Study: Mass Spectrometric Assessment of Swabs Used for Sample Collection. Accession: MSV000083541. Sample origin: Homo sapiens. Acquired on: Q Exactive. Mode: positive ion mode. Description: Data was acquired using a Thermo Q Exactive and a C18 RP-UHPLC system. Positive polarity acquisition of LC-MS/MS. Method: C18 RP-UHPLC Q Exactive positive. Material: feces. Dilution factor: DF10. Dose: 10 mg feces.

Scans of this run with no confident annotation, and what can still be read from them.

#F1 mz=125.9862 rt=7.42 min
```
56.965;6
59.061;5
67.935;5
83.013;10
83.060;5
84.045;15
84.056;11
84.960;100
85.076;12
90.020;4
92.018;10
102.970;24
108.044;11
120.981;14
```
Reads as calcium adduct ion (CaC3H4NO2+).

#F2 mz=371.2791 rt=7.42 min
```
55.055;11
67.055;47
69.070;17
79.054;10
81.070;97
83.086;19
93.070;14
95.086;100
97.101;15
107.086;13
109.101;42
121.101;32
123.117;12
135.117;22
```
Likely formula C21H38O5 ([M+H]+, ion C21H39O5+).
Peak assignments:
  135.117 C10H15+
  123.117 C9H15+
  121.101 C9H13+
  109.101 C8H13+
  107.086 C8H11+
  97.101 C7H13+
  95.086 C7H11+
  93.070 C7H9+
  83.086 C6H11+
  81.070 C6H9+
  79.054 C6H7+
  69.070 C5H9+
  67.055 C5H7+
  55.055 C4H7+

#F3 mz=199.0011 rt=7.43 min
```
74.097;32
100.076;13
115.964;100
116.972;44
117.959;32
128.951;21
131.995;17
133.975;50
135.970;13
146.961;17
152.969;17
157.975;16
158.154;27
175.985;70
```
Reads as inorganic or metal-containing ion.

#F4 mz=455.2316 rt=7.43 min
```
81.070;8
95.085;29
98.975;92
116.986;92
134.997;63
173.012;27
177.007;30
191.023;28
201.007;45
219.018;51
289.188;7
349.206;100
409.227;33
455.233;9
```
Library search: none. Candidate ion formulas, none certain: C21H35N4O5S+ (score 0.27, explains 92%). Precursor loses CH2O2 to 409.227. By mass alone: 95.085 C7H11+, 81.070 C6H9+.

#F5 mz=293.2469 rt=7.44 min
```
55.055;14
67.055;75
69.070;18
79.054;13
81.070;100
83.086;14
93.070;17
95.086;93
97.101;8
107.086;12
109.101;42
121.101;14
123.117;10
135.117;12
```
A weak lead: FA 18:3 methyl ester, C19H32O2, [M+H]+.
Peak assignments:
  135.117 C10H15+
  123.117 C9H15+
  121.101 C9H13+
  109.101 C8H13+
  107.086 C8H11+
  97.101 C7H13+
  95.086 C7H11+
  93.070 C7H9+
  83.086 C6H11+
  81.070 C6H9+
  79.054 C6H7+
  69.070 C5H9+
  67.055 C5H7+
  55.055 C4H7+

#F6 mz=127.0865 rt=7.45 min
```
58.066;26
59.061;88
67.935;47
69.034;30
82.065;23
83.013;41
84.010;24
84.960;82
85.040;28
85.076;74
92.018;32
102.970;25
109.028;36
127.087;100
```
Likely formula C6H10N2O ([M+H]+, ion C6H11N2O+).

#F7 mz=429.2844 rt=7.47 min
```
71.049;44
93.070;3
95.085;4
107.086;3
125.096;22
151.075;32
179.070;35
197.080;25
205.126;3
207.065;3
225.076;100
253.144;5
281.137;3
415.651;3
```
Likely formula C23H40O7 ([M+H]+, ion C23H41O7+).
Peak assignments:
  253.144 C14H21O4+
  225.076 C11H13O5+
  197.080 C10H13O4+
  179.070 C10H11O3+
  151.075 C9H11O2+
  125.096 C8H13O+
  71.049 C4H7O+

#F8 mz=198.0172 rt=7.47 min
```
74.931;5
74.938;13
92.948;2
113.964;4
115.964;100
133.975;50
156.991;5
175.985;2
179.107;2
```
Reads as inorganic or metal-containing ion.

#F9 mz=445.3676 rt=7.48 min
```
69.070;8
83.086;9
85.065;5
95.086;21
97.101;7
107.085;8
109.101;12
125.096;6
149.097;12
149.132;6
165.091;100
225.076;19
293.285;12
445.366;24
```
Likely formula C29H48O3 ([M+H]+, ion C29H49O3+). Class: Prenol lipids.
Peak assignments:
  445.366 C29H49O3+ (precursor)
  293.285 C20H37O+
  165.091 C10H13O2+
  149.132 C11H17+
  149.097 C10H13O+
  125.096 C8H13O+
  109.101 C8H13+
  107.085 C8H11+
  97.101 C7H13+
  95.086 C7H11+
  85.065 C5H9O+
  83.086 C6H11+
  69.070 C5H9+
Structure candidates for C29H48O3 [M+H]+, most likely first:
  0.06 Cc1c(C)c2c(c(C)c1O)CC(=O)C(C)(CCCC(C)CCCC(C)CCCC(C)C)O2
  0.03 Cc1c(C)c2c(c(C)c1O)CCC(C)(CCCC(C)CCCC(C)CCCC(C)C=O)O2 (in silico)
  0.03 Cc1c(C)c2c(c(C)c1O)CCC(C)(C(=O)CCC(C)CCCC(C)CCCC(C)C)O2 (in silico)
  0.88 something else

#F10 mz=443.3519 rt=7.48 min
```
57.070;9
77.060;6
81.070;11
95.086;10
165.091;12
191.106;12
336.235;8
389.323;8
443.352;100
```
Ion formula probably C29H47O3+.
Peak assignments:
  443.352 C29H47O3+ (precursor)
  191.106 C12H15O2+
  165.091 C10H13O2+
  95.086 C7H11+
  81.070 C6H9+
  77.060 C3H9O2+
  57.070 C4H9+
Structure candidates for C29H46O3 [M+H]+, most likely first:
  0.09 CCC(CCC(C)C1CCC2C3C(=O)C=C4CC(O)CCC4(C)C3C(=O)CC12C)C(C)C (in silico)
  0.08 7-Oxocholesteryl acetate, CC(=O)OC1CCC2(C)C(=CC(=O)C3C2CCC2(C)C(C(C)CCCC(C)C)CCC32)C1
  0.05 CC(C)CCCC(C)C1CCC2C3C(=O)C=C4CC(CC(=O)O)CCC4(C)C3CCC12C
  0.78 something else

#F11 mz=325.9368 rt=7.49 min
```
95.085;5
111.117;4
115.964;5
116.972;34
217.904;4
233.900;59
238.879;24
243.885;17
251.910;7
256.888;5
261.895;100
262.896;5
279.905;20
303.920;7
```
Reads as inorganic or metal-containing ion.

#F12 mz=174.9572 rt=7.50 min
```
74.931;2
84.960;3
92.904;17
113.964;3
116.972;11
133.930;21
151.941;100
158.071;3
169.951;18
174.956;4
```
Reads as inorganic or metal-containing ion.

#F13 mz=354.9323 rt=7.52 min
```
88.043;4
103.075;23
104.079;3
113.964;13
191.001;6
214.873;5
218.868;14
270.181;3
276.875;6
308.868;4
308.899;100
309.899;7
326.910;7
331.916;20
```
Reads as inorganic or metal-containing ion.

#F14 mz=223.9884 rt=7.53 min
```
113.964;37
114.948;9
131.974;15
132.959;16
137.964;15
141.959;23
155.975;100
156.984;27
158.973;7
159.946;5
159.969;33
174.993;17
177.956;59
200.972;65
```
Reads as inorganic or metal-containing ion.

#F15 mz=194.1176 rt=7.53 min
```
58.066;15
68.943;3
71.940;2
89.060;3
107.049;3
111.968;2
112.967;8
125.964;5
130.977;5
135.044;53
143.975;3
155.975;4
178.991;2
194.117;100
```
Likely formula C11H15NO2 ([M+H]+, ion C11H16NO2+). A better scan would help confirm this.
Peak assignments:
  194.117 C11H16NO2+ (precursor)
  135.044 C8H7O2+
  107.049 C7H7O+
  58.066 C3H8N+

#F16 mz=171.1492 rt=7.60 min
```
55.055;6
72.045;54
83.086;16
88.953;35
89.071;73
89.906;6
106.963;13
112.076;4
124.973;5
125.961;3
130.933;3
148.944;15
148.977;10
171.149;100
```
[M+H]+ of C9H18N2O; best candidate, uncertain: 3-Cyclohexyl-1,1-dimethylurea, CN(C)C(=O)NC1CCCCC1.
Peak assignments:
  171.149 C9H19N2O+ (precursor)
  112.076 C6H10NO+
  89.071 C3H9N2O+
  83.086 C6H11+
  72.045 C3H6NO+
  55.055 C4H7+
Structure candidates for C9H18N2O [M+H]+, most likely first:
  0.54 3-Cyclohexyl-1,1-dimethylurea, CN(C)C(=O)NC1CCCCC1
  0.46 something else

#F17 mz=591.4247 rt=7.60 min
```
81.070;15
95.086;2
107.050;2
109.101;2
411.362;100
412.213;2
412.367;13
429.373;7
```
Tentatively CCC(CCC(C)C1CCC2C3C(=O)C=C4CC(OC5OC(CO)C(O)C(O)C5O)CCC4(C)C3CCC12C)C(C)C or a related isomer (C35H58O7, [M+H]+). Class: Steroids and steroid derivatives.
Peak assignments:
  429.373 C29H49O2+
  411.362 C29H47O+
  81.070 C6H9+
Structure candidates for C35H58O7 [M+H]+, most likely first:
  0.66 CCC(CCC(C)C1CCC2C3C(=O)C=C4CC(OC5OC(CO)C(O)C(O)C5O)CCC4(C)C3CCC12C)C(C)C
  0.34 something else

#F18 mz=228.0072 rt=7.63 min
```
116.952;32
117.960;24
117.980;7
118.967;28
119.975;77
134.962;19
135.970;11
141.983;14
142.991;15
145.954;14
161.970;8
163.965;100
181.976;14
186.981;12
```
Reads as inorganic or metal-containing ion.

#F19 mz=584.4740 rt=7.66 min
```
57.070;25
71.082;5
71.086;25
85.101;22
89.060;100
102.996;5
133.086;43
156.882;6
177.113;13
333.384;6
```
Tentatively CCCCCCCCCCCCCCOCCOCCOCCOCCOCCOCCOCCOCCO or a related isomer (C30H62O9, [M+NH4]+).
Peak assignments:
  177.113 C8H17O4+
  133.086 C6H13O3+
  89.060 C4H9O2+
  85.101 C6H13+
  71.086 C5H11+
  57.070 C4H9+
Structure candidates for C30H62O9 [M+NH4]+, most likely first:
  0.58 CCCCCCCCCCCCCCOCCOCCOCCOCCOCCOCCOCCOCCO
  0.42 something else

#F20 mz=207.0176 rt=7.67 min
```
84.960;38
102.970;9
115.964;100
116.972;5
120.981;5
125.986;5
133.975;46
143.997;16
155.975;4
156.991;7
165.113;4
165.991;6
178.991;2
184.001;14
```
Reads as inorganic or metal-containing ion. A better scan would help confirm this.

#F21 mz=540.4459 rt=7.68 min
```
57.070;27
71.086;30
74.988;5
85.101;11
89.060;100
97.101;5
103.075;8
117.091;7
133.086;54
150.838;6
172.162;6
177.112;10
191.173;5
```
Tentatively CCCCCCCCCCCCCCOCCOCCOCCOCCOCCOCCOCCO or a related isomer (C28H58O8, [M+NH4]+). Class: Organooxygen compounds.
Peak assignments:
  117.091 C6H13O2+
  103.075 C5H11O2+
  97.101 C7H13+
  85.101 C6H13+
  71.086 C5H11+
  57.070 C4H9+
Structure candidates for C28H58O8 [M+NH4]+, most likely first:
  0.60 CCCCCCCCCCCCCCOCCOCCOCCOCCOCCOCCOCCO
  0.40 something else

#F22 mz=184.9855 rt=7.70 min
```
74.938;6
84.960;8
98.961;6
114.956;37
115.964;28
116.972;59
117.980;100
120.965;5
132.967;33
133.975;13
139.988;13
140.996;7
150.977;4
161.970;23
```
Reads as inorganic or metal-containing ion.

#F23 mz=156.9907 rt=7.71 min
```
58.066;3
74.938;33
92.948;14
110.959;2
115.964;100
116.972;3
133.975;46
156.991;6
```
Reads as inorganic or metal-containing ion.

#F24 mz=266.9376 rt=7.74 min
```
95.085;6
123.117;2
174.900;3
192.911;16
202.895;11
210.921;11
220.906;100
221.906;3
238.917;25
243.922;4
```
Reads as inorganic or metal-containing ion.

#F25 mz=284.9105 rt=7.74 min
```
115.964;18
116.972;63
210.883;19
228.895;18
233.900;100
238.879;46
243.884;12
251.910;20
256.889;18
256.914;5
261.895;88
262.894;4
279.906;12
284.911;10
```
Reads as inorganic or metal-containing ion.

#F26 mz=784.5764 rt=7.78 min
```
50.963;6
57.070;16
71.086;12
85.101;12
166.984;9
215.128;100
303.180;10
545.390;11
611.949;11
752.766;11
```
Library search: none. No confident formula. By mass alone: 85.101 C6H13+, 71.086 C5H11+, 57.070 C4H9+.

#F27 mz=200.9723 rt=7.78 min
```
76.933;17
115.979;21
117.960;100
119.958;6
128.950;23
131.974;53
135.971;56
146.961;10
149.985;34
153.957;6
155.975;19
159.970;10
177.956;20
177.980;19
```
Reads as inorganic or metal-containing ion.

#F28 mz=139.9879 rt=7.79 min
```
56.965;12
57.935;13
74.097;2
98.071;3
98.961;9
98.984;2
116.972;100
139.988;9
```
Reads as inorganic or metal-containing ion. A better scan would help confirm this.

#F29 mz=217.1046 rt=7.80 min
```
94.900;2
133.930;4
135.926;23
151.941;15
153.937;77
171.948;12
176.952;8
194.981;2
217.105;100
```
Reads as inorganic or metal-containing ion.
